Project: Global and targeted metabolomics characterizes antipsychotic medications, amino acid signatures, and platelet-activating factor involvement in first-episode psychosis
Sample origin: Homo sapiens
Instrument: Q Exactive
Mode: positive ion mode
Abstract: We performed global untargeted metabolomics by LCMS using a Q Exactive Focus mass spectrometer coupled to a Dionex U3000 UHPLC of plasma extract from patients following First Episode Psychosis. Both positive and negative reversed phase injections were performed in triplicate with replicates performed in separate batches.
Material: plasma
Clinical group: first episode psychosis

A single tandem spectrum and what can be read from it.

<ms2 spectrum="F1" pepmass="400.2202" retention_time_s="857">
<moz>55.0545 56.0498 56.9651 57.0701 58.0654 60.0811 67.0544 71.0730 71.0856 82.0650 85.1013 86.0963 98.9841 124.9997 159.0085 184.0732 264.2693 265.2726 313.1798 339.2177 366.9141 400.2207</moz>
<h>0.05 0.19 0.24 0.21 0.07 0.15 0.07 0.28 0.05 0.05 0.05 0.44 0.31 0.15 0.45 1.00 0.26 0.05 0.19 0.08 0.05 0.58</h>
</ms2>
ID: Low-mass fragments fit 86.0963 C5H12N+, 57.0701 C4H9+, 56.0498 C3H6N+.
